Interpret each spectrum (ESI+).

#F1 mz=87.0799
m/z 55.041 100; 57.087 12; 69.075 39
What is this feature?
The ion is C5H11O+. This scan alone may not settle the call. Much of the strong signal is not assigned to this ion. Retention time: 13.7 min.

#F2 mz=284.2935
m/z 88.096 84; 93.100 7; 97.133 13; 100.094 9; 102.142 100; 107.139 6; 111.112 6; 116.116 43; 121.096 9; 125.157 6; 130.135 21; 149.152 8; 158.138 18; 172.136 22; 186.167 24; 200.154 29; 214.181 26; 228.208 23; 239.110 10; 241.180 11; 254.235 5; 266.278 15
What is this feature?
Ion formula probably C18H38NO+. This scan alone may not settle the call. Much of the strong signal is not assigned to this ion. Retention time: 13.7 min.

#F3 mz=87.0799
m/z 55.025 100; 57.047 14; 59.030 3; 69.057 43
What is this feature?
The ion is C5H11O+. This scan alone may not settle the call. Much of the strong signal is not assigned to this ion. Retention time: 13.7 min.

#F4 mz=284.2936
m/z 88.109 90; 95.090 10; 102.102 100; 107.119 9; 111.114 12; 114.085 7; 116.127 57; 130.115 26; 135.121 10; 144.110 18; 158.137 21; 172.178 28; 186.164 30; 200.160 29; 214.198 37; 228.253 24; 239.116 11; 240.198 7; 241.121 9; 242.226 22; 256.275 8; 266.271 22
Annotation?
Ion formula probably C18H38NO+. This scan alone may not settle the call. Much of the strong signal is not assigned to this ion. Retention time: 13.7 min.

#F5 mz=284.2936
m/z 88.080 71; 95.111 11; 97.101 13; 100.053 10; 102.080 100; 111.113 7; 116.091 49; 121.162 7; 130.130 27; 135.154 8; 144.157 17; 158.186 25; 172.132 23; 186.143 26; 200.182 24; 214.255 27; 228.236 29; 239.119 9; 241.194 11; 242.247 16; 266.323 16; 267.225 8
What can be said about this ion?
Mass differences fit C3H6 to 242.247. Ion formula probably C18H38NO+. This scan alone may not settle the call. Much of the strong signal is not assigned to this ion. Retention time: 13.7 min.

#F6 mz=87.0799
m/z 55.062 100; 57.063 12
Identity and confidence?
Ion formula probably C5H11O+. This scan alone may not settle the call. Much of the strong signal is not assigned to this ion. Retention time: 13.8 min.

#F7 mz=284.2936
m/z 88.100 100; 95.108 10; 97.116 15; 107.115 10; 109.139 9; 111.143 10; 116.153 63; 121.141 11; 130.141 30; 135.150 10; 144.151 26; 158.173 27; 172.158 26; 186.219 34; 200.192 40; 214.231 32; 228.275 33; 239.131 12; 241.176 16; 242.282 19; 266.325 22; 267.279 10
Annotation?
Mass differences fit C2H2O to 242.282. Ion formula probably C18H38NO+. This scan alone may not settle the call. Much of the strong signal is not assigned to this ion. Retention time: 13.8 min.

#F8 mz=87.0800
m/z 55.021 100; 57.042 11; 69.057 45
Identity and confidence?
Ion formula probably C5H11O+. This scan alone may not settle the call. Much of the strong signal is not assigned to this ion. Retention time: 13.8 min.

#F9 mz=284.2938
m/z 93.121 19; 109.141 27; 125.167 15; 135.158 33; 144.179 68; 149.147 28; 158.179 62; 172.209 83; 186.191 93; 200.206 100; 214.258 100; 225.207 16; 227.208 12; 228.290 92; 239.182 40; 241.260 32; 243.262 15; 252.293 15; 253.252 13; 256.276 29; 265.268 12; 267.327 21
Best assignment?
Mass differences fit CH5N to 253.252. Ion formula probably C18H38NO+. This scan alone may not settle the call. Much of the strong signal is not assigned to this ion. Retention time: 13.8 min.

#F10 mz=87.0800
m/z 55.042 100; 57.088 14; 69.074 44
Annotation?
The ion is C5H11O+. This scan alone may not settle the call. Much of the strong signal is not assigned to this ion. Retention time: 13.8 min.

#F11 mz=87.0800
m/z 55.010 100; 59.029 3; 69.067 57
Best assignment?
Ion formula probably C5H11O+. This scan alone may not settle the call. Much of the strong signal is not assigned to this ion. Retention time: 13.9 min.

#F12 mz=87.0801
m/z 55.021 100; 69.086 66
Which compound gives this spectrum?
Ion formula probably C5H11O+. This scan alone may not settle the call. Much of the strong signal is not assigned to this ion. Retention time: 13.9 min.

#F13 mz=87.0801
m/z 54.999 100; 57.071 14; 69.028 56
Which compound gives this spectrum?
Mass differences fit CH2O to 57.071. The ion is C5H11O+. This scan alone may not settle the call. Much of the strong signal is not assigned to this ion. Retention time: 14.0 min.

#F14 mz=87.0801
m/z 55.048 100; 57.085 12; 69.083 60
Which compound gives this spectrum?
The ion is C5H11O+. This scan alone may not settle the call. Much of the strong signal is not assigned to this ion. Retention time: 14.0 min.

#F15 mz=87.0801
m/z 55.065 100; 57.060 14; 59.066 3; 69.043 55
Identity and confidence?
Ion formula probably C5H11O+. This scan alone may not settle the call. Much of the strong signal is not assigned to this ion. Retention time: 14.0 min.

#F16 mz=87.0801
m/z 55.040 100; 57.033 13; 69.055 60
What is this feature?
Ion formula probably C5H11O+. This scan alone may not settle the call. Much of the strong signal is not assigned to this ion. Retention time: 14.0 min.

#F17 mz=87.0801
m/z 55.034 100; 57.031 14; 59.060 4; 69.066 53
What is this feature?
Ion formula probably C5H11O+. This scan alone may not settle the call. Much of the strong signal is not assigned to this ion. Retention time: 14.0 min.

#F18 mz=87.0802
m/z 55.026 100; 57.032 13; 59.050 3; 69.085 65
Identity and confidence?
Ion formula probably C5H11O+. This scan alone may not settle the call. Much of the strong signal is not assigned to this ion. Retention time: 14.0 min.

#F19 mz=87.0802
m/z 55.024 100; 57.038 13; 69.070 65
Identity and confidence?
Mass differences fit H2O to 69.070. Ion formula probably C5H11O+. This scan alone may not settle the call. Much of the strong signal is not assigned to this ion. Retention time: 14.1 min.

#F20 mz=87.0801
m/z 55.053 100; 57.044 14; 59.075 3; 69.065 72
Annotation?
Mass differences fit CH4O to 55.053. Likely formula C5H10O ([M+H]+, ion C5H11O+). Class: Organooxygen compounds. This scan alone may not settle the call. (p = 0.91). Retention time: 14.1 min.
Structure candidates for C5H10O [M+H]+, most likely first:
- Isovaleraldehyde, CC(C)CC=O: 0.16
- 2-methylbutanal, CCC(C)C=O: 0.08
- 2-methyl-3-buten-2-ol, C=CC(C)(C)O: 0.05
- 2-penten-1-ol, CCC=CCO: 0.03
- not listed: 0.68

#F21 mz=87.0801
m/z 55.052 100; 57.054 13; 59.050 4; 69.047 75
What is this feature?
Ion formula probably C5H11O+. This scan alone may not settle the call. Much of the strong signal is not assigned to this ion. Retention time: 14.1 min.

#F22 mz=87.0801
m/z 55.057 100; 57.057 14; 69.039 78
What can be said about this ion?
The ion is C5H11O+. This scan alone may not settle the call. Much of the strong signal is not assigned to this ion. Retention time: 14.1 min.

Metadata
Acquired on: LTQ Orbitrap Velos (Thermo Scientific)
Run type: pooled QC
Data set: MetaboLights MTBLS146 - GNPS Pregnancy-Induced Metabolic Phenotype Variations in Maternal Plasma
